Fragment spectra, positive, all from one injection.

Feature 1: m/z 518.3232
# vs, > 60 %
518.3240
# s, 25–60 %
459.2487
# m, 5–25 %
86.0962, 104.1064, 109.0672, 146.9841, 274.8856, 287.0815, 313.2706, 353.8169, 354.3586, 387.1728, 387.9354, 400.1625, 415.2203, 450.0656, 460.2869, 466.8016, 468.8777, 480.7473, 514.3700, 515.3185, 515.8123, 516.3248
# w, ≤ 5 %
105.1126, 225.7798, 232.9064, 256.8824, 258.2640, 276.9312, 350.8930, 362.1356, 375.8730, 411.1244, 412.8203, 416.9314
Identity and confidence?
Probably LPC 16:0, C24H50NO7P, as [M+Na]+. Retention 265 s.

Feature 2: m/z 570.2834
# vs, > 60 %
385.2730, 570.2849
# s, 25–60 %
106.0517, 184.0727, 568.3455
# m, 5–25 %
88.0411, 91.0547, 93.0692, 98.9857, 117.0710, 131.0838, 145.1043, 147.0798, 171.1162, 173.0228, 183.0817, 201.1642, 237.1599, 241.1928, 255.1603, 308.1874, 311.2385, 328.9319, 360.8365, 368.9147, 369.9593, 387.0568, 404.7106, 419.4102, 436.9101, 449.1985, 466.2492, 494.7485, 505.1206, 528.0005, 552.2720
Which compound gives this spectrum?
Probably LPS 22:6, C28H44NO9P, as [M+H]+. Retention 254 s.
Fragment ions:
- 91.0547: C7H7+
- 93.0692: C7H9+
- 117.0710: C9H9+
- 147.0798: C10H11O+
- 171.1162: C13H15+
- 184.0727: C5H15NO4P+
- 201.1642: C15H21+
- 237.1599: C11H26O3P+
- 241.1928: C18H25+
- 255.1603: C14H23O4+
- 308.1874: C17H26NO4+
- 311.2385: C22H31O+
- 552.2720: C28H43NO8P+ (H2O lost)
- 570.2849: precursor

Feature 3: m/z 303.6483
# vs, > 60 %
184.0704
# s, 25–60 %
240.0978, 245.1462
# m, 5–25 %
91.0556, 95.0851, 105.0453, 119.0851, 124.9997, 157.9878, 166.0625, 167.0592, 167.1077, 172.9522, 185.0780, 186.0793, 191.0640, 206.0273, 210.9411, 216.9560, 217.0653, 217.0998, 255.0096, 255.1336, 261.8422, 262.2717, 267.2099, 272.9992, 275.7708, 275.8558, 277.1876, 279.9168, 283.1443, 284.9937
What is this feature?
Small ions: 95.0851 C7H11+. Formula: undetermined. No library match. Retention 248 s.

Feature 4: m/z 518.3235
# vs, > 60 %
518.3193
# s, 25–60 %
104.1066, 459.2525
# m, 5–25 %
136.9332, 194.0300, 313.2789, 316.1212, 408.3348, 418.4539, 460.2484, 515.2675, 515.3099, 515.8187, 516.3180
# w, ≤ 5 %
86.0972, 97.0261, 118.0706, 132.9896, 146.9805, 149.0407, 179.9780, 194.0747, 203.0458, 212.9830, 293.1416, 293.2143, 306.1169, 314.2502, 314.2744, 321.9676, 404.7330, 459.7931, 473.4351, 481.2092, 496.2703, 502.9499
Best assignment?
The ion is C24H50NNaO7P+. Retention 263 s.

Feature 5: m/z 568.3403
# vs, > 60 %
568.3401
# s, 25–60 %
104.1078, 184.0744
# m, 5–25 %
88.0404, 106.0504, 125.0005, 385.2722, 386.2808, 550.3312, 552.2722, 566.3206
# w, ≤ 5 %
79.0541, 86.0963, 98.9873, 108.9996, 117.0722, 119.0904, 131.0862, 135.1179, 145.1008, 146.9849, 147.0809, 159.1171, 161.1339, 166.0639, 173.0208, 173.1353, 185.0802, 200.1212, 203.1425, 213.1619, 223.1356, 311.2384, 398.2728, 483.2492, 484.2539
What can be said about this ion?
C30H51NO7P+; most likely C30H50NO7P as [M+H]+. No structure assigned. Retention 250 s.
Fragment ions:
- 79.0541: C6H7+
- 86.0963: C5H12N+
- 88.0404: C3H6NO2+
- 104.1078: C5H14NO+
- 106.0504: C3H8NO3+
- 125.0005: C2H6O4P+
- 131.0862: C10H11+
- 145.1008: C11H13+
- 159.1171: C12H15+
- 173.0208: C3H10O6P+
- 311.2384: C22H31O+
- 550.3312: C30H49NO6P+ (H2O lost)
- 568.3401: precursor

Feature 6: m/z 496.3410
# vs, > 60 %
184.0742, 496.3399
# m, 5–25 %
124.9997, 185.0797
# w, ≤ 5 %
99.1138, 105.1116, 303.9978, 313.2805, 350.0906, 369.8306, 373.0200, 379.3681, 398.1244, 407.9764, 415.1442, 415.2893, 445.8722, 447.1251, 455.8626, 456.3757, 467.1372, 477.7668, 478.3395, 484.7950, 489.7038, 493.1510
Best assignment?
The ion is C24H51NO7P+. This scan alone may not settle the call. Retention 255 s.
Fragment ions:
- 124.9997: C2H6O4P+
- 496.3399: precursor

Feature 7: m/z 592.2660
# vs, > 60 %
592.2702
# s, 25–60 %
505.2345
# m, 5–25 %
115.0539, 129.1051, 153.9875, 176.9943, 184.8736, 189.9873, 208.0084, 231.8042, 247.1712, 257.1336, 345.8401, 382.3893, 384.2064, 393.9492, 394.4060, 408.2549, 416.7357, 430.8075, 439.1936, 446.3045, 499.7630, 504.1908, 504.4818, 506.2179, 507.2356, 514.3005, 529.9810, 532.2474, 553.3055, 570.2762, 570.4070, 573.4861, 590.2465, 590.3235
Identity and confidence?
Losses from the precursor: C2H4O2 to 532.2474. Small ions: 115.0539 C9H7+. Formula: undetermined. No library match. Retention 252 s.

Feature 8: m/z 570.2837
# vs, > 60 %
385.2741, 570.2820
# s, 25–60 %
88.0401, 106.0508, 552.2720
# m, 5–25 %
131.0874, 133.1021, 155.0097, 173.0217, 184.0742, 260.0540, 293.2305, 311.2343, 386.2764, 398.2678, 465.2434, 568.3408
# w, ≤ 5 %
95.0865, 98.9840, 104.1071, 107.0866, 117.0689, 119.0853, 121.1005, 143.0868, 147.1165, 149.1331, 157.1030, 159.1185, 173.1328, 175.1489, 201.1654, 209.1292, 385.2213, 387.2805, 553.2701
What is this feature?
Probably LPS 22:6, C28H44NO9P, as [M+H]+. Retention 252 s.
Fragment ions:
- 88.0401: C3H6NO2+
- 95.0865: C7H11+
- 98.9840: H4O4P+
- 104.1071: C5H14NO+
- 106.0508: C3H8NO3+
- 117.0689: C9H9+
- 119.0853: C9H11+
- 121.1005: C9H13+
- 133.1021: C10H13+
- 147.1165: C11H15+
- 149.1331: C11H17+
- 155.0097: C3H8O5P+
- 173.1328: C13H17+
- 175.1489: C13H19+
- 293.2305: C15H33O5+
- 385.2741: C25H37O3+
- 552.2720: C28H43NO8P+ (H2O lost)
- 570.2820: precursor

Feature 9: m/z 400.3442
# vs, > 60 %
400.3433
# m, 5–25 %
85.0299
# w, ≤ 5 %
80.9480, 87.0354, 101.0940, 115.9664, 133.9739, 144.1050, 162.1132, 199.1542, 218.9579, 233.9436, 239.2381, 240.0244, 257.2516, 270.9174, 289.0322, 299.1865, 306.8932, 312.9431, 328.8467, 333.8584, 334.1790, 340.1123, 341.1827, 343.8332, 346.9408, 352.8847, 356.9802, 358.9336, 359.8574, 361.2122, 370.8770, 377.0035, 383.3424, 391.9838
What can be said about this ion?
Tentative composition C23H46NO4+. Retention 290 s.

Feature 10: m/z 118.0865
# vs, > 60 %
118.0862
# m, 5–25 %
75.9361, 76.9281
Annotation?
Tentative composition C5H12NO2+. Retention 280 s.

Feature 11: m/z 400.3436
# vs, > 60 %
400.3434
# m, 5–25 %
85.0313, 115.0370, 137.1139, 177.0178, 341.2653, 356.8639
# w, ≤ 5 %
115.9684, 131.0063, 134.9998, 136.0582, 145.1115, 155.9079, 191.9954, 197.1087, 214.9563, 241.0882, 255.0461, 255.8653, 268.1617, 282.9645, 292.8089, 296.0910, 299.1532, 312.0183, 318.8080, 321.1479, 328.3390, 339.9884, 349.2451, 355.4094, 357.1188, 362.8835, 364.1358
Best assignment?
Tentative composition C23H46NO4+. Retention 289 s.

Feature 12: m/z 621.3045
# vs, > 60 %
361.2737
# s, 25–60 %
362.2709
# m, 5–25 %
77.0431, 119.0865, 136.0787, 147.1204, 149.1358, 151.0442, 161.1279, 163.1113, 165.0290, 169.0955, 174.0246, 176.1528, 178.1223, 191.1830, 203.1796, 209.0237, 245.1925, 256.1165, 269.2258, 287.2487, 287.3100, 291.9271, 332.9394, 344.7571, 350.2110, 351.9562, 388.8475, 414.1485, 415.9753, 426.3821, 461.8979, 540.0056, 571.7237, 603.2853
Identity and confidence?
A weak lead: LPI 20:4, C29H49O12P, [M+H]+. Retention 254 s.
Fragment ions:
- 119.0865: C9H11+
- 163.1113: C11H15O+
- 203.1796: C15H23+
- 269.2258: C20H29+
- 361.2737: C23H37O3+

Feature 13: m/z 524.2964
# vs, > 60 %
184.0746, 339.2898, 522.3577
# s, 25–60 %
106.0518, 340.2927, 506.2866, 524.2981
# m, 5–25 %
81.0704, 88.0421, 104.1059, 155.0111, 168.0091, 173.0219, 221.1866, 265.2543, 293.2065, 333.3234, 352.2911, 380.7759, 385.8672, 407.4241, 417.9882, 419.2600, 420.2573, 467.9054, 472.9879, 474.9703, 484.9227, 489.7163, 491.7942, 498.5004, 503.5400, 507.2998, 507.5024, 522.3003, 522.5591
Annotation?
Losses from the precursor: H2O to 506.2866. Small ions: 104.1059 C5H14NO+, 81.0704 C6H9+. Possible markers: 104.1059 (choline). Formula: undetermined. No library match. Retention 285 s.

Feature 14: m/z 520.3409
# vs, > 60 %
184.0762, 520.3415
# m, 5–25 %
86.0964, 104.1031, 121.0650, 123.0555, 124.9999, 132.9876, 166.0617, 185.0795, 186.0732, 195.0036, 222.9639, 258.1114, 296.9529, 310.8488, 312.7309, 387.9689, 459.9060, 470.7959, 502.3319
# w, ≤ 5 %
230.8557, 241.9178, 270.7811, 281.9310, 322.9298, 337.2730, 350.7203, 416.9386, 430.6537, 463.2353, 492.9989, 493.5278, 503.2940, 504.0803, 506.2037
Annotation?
A weak lead: LPC 18:2, C26H50NO7P, [M+H]+. Retention 248 s.
Fragment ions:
- 86.0964: C5H12N+
- 121.0650: C8H9O+
- 124.9999: C2H6O4P+
- 166.0617: C5H13NO3P+
- 184.0762: C12H10NO+
- 195.0036: C5H8O6P+
- 337.2730: C21H37O3+
- 502.3319: C26H49NO6P+ (H2O lost)
- 520.3415: precursor

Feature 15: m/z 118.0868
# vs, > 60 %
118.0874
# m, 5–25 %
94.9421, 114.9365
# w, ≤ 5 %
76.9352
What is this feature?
Tentative composition C5H12NO2+. Retention 279 s.

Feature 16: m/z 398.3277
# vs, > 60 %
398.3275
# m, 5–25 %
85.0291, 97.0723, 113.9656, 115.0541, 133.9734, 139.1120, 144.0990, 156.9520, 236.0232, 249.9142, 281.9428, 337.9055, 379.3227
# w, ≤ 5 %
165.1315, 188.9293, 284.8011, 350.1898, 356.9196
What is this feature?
The ion is C23H44NO4+. This scan alone may not settle the call. Retention 253 s.

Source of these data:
Sample origin: Mus musculus
Acquired on: maXis
Study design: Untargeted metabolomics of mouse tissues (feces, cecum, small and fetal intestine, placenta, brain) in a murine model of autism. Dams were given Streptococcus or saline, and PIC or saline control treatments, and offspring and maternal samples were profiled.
Data set: CalTech murine model autism study
